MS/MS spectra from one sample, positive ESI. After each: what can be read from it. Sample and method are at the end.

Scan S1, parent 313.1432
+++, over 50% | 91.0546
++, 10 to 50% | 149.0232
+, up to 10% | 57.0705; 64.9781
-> Tentatively Benzyl butyl phthalate, CCCCOC(=O)c1ccccc1C(=O)OCc1ccccc1 or a related isomer (C19H20O4, [M+H]+). Class: Benzene and substituted derivatives. Retention 11.1 min.
Peak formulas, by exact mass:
149.0232: C8H5O3+ (C11H16O lost)
91.0546: C7H7+
Possible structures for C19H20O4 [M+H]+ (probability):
Benzyl butyl phthalate, CCCCOC(=O)c1ccccc1C(=O)OCc1ccccc1 64%
other 36%

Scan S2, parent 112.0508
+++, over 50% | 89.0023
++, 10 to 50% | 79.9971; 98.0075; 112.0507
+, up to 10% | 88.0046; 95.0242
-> Ion formula probably C4H6N3O+. Some main peaks are unassigned, so the spectrum may be mixed. Retention 11.2 min.

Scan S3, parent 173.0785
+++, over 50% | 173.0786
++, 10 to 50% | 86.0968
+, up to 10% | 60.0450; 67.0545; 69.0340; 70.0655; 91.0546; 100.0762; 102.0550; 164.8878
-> By mass alone: 102.0550 C4H8NO2+, 70.0655 C4H8N+. Formula: undetermined. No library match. Retention 11.0 min.

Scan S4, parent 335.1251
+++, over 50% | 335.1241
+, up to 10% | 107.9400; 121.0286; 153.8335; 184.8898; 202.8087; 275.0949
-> Ion formula C19H20NaO4+; adduct and structure open. Another ion of the same compound would help confirm this. Retention 11.1 min.

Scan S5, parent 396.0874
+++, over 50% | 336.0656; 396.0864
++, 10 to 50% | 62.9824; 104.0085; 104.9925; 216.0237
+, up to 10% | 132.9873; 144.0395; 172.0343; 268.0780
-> Losses from the precursor: C2H4O2 to 336.0656, C6H12O6 to 216.0237. Formula: undetermined. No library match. Retention 11.1 min.

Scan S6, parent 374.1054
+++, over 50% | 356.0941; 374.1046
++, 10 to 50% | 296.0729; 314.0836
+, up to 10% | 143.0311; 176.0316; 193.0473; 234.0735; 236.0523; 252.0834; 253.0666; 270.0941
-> Likely formula C13H21NO10 ([M+Na]+, ion C13H21NNaO10+). Retention 11.2 min.

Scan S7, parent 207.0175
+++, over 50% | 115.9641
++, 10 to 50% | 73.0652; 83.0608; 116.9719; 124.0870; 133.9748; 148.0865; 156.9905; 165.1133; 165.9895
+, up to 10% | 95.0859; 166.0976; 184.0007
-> By mass alone: 83.0608 C4H7N2+. Formula: undetermined. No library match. Retention 11.0 min.

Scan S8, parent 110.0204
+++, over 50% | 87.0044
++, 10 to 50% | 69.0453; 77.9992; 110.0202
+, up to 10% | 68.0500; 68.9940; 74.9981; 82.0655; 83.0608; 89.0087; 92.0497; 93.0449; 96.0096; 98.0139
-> Formula: undetermined. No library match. Retention 11.0 min.

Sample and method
Mass spectrometer: Q Exactive Plus
Sample: run type: blank
Project: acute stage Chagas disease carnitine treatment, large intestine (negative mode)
Tags: Chagas disease, acute stage, Trypanosoma cruzi, carnitine, benznidazole
Accession: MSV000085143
